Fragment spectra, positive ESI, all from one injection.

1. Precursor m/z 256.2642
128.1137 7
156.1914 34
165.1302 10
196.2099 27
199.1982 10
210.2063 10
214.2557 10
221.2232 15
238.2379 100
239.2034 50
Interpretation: Tentative composition C16H34NO+. Much of the strong signal is not assigned to this ion. Eluted at 542 s.

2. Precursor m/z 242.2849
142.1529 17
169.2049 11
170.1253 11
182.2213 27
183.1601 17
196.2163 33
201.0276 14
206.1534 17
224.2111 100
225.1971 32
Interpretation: Tentative composition C16H36N+. Much of the strong signal is not assigned to this ion. Eluted at 547 s.

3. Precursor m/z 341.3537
175.1364 3
206.1008 1
209.0793 1
259.0370 15
296.2961 51 C19H38NO+ (loss of C2H7N)
296.3557 1
341.3541 100 C21H45N2O+ precursor
Interpretation: [M+H]+ of C21H44N2O; a weak lead is N-[3-(dimethylamino)propyl]hexadecanamide, CCCCCCCCCCCCCCCC(=O)NCCCN(C)C or something close to it. Class: Fatty Acyls. Eluted at 549 s.
Candidates for C21H44N2O [M+H]+, with the chance of each: 0.52 N-[3-(dimethylamino)propyl]hexadecanamide, CCCCCCCCCCCCCCCC(=O)NCCCN(C)C; 0.48 not listed

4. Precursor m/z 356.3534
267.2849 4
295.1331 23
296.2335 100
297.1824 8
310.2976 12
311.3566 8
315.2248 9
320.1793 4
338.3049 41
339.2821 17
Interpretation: Tentative composition C22H46NO2+. Much of the strong signal is not assigned to this ion. Eluted at 550 s.

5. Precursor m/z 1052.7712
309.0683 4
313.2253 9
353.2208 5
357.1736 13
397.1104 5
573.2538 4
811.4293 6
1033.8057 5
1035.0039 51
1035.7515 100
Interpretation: Tentative composition C52H110NO19+. A better scan would help confirm this. Eluted at 553 s.

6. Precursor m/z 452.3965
111.1171 5 C8H15+
133.0865 100
151.0970 9 C6H15O4+
177.1130 19
195.1235 7 C8H19O5+
239.1500 31 C10H23O6+
280.3010 38
298.3118 16
434.3024 10
435.3708 8 C24H51O6+ (loss of NH3)
Interpretation: Likely CCCCCCCCCCCCCCOCCOCCOCCOCCOCCO or a close isomer (C24H50O6, [M+NH4]+). Class: Organooxygen compounds. Eluted at 555 s.
Candidates for C24H50O6 [M+NH4]+, with the chance of each: 0.71 CCCCCCCCCCCCCCOCCOCCOCCOCCOCCO; 0.29 not listed

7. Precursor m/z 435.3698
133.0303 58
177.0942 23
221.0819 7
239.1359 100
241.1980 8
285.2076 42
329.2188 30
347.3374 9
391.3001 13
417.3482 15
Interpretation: The ion is C24H51O6+. A better scan would help confirm this. Much of the strong signal is not assigned to this ion. Eluted at 556 s.

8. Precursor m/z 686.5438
97.1016 8 C7H13+
99.1172 3
111.1173 4 C8H15+
117.0915 11 C6H13O2+
131.0709 4 C6H11O3+
133.0865 100 C6H13O3+
135.1021 2
177.1130 27 C8H17O4+
221.1396 4
299.2960 2
Interpretation: [M+NH4]+ of C35H72O11; a weak lead is CCCCCCCCCCCCCCCOCCOCCOCCOCCOCCOCCOCCOCCOCCOCCO or something close to it. Class: Organooxygen compounds. Eluted at 557 s.
Candidates for C35H72O11 [M+NH4]+, with the chance of each: 0.33 CCCCCCCCCCCCCCCOCCOCCOCCOCCOCCOCCOCCOCCOCCOCCO; 0.67 not listed

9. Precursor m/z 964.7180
97.1016 9 C7H13+
99.1169 3
111.1171 5 C8H15+
113.0605 2
115.0762 3
117.0916 18 C6H13O2+
131.0709 7 C6H11O3+
133.0865 100 C6H13O3+
175.0979 4 C8H15O4+
177.1130 29 C8H17O4+
Interpretation: Ion C48H102NO17+, likely [M+NH4]+ of C48H98O17; structure open. Class: Organooxygen compounds. Eluted at 564 s.
Candidates for C48H98O17 [M+NH4]+, with the chance of each: 0.47 CCCCCCCCCCCCCCCCOCCOCCOCCOCCOCCOCCOCCOCCOCCOCCOCCOCCOCCOCCOCCOCCO; 0.53 not listed

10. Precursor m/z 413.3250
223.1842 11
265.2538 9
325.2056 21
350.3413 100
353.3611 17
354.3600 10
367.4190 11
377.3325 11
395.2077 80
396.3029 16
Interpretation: The ion is C22H46NaO5+. Another ion of the same compound would help confirm this. Eluted at 570 s.

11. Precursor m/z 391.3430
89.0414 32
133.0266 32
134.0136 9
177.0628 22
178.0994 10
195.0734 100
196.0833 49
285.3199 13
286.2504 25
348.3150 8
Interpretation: The ion is C22H47O5+. A better scan would help confirm this. Much of the strong signal is not assigned to this ion. Eluted at 570 s.

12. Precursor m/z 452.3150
155.0112 3
280.3012 100 C19H38N+ (loss of C3H9O6P)
298.3118 40 C19H40NO+ (loss of C3H7O5P)
378.2785 12 C19H41NO4P+ (loss of C3H6O2)
434.3050 21 C22H45NO5P+ (loss of H2O)
452.3155 24 C22H47NO6P+ precursor
Interpretation: A weak lead: LPE O-17:1, C22H46NO6P, [M+H]+. A better scan would help confirm this. Eluted at 571 s.

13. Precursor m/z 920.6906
97.1015 7 C7H13+
99.1175 2
111.1173 6 C8H15+
117.0913 16 C6H13O2+
131.0708 7 C6H11O3+
133.0864 100 C6H13O3+
135.1027 2
175.0973 5 C8H15O4+
177.1128 32 C8H17O4+
221.1394 4
Interpretation: Ion C46H98NO16+, likely [M+NH4]+ of C46H94O16; structure open. Eluted at 573 s.
Candidates for C46H94O16 [M+NH4]+, with the chance of each: 0.45 CCCCCCCCCCCCCCCCOCCOCCOCCOCCOCCOCCOCCOCCOCCOCCOCCOCCOCCOCCOCCO; 0.55 not listed

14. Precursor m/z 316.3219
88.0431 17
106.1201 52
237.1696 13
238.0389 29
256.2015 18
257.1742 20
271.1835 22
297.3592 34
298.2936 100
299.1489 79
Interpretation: Tentative composition C19H42NO2+. Much of the strong signal is not assigned to this ion. Eluted at 575 s.

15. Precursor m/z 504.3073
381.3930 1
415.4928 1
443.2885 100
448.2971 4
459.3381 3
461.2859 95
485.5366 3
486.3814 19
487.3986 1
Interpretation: Tentative composition C23H48NNaO7P+. A better scan would help confirm this. Eluted at 577 s.

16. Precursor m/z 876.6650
97.1013 8 C7H13+
99.1172 2
111.1171 5 C8H15+
113.1327 2
117.0913 17 C6H13O2+
131.0707 7 C6H11O3+
133.0863 100 C6H13O3+
175.0970 4 C8H15O4+
177.1127 28 C8H17O4+
221.1391 4 C10H21O5+
Interpretation: Ion C44H94NO15+, likely [M+NH4]+ of C44H90O15; structure open. Class: Organooxygen compounds. Eluted at 579 s.
Candidates for C44H90O15 [M+NH4]+, with the chance of each: 0.48 CCCCCCCCCCCCCCCCOCCOCCOCCOCCOCCOCCOCCOCCOCCOCCOCCOCCOCCOCCO; 0.52 not listed

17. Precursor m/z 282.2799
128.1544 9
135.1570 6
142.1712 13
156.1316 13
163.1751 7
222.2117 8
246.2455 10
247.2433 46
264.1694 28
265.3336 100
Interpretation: Tentative composition C18H36NO+. Much of the strong signal is not assigned to this ion. Eluted at 582 s.

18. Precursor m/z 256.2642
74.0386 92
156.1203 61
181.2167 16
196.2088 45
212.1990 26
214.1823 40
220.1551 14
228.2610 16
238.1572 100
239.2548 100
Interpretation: Tentative composition C16H34NO+. Much of the strong signal is not assigned to this ion. Eluted at 584 s.

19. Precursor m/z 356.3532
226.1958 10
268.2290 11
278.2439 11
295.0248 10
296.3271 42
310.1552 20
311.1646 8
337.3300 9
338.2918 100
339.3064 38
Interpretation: Tentative composition C22H46NO2+. Much of the strong signal is not assigned to this ion. Eluted at 585 s.

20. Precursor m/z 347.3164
97.1014 6 C7H13+
99.1171 3
107.0706 12 C4H11O3+
111.1172 3
113.1329 2
123.0809 3
123.1172 2
133.0864 65
151.0970 100 C6H15O4+ (loss of C14H28)
291.0791 3
Interpretation: [M+H]+ of C20H42O4; a weak lead is 2-[2-(2-tetradecoxyethoxy)ethoxy]ethanol, CCCCCCCCCCCCCCOCCOCCOCCO or something close to it. Class: Organooxygen compounds. Eluted at 586 s.
Candidates for C20H42O4 [M+H]+, with the chance of each: 0.40 2-[2-(2-tetradecoxyethoxy)ethoxy]ethanol, CCCCCCCCCCCCCCOCCOCCOCCO; 0.60 not listed

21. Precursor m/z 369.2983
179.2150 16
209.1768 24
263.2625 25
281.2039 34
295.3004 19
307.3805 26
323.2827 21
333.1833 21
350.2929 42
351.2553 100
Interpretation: Tentative composition C22H41O4+. A better scan would help confirm this. Eluted at 588 s.

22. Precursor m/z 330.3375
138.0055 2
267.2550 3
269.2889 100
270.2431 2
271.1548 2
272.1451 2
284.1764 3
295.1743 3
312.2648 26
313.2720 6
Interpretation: Tentative composition C20H44NO2+. Much of the strong signal is not assigned to this ion. Eluted at 589 s.

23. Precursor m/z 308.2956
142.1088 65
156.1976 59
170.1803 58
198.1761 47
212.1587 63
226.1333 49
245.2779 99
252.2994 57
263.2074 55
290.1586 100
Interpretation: Tentative composition C20H38NO+. A better scan would help confirm this. Much of the strong signal is not assigned to this ion. Eluted at 592 s.

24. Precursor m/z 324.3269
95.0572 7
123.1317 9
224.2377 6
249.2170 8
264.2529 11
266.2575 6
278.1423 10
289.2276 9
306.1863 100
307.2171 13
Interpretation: Tentative composition C21H42NO+. A better scan would help confirm this. Much of the strong signal is not assigned to this ion. Eluted at 600 s.

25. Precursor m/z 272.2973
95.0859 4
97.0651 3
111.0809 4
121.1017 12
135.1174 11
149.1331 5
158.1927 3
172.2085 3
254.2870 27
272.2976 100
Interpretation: Precursor loses H2O to 254.2870. No confident formula. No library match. Eluted at 603 s.

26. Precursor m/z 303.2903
95.0862 5 C7H11+
97.1017 4 C7H13+
107.0706 100 C4H11O3+ (loss of C14H28)
110.0461 3
163.1489 6 C12H19+ (loss of C6H20O3)
175.1135 5
177.1656 4
242.2418 7
270.3141 3
285.1873 6
Interpretation: Tentative composition C18H39O3+. Eluted at 604 s.
Candidates for C18H38O3 [M+H]+, with the chance of each: 0.10 5-butoxyperoxytetradecane, CCCCCCCCCC(CCCC)OOOCCCC; 0.06 5-butoxyperoxy-5-butyldecane, CCCCCC(CCCC)(CCCC)OOOCCCC; 0.06 2-(2-tetradecan-7-yloxyethoxy)ethanol, CCCCCCCC(CCCCCC)OCCOCCO; 0.78 not listed

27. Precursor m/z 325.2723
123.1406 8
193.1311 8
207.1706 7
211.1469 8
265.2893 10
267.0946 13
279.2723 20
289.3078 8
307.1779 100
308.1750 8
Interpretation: Tentative composition C18H38NaO3+. Another ion of the same compound would help confirm this. Much of the strong signal is not assigned to this ion. Eluted at 610 s.

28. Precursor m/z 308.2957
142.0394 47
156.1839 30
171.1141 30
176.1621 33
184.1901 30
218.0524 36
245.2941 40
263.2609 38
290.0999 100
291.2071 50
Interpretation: Tentative composition C20H38NO+. A better scan would help confirm this. Much of the strong signal is not assigned to this ion. Eluted at 613 s.

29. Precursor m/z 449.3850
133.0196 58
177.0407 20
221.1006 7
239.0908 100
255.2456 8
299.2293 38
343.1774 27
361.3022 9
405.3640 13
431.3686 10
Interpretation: The ion is C25H53O6+. A better scan would help confirm this. Much of the strong signal is not assigned to this ion. Eluted at 614 s.

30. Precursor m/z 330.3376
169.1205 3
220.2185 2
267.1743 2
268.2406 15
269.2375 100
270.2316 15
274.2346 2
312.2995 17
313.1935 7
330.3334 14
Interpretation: Tentative composition C20H44NO2+. Much of the strong signal is not assigned to this ion. Eluted at 616 s.

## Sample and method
Species: Homo sapiens
MS platform: LTQ Orbitrap Velos
This injection: time: 24 h; material: cells; strain: HEK293T-ACE2; treatment: mock infection
Title: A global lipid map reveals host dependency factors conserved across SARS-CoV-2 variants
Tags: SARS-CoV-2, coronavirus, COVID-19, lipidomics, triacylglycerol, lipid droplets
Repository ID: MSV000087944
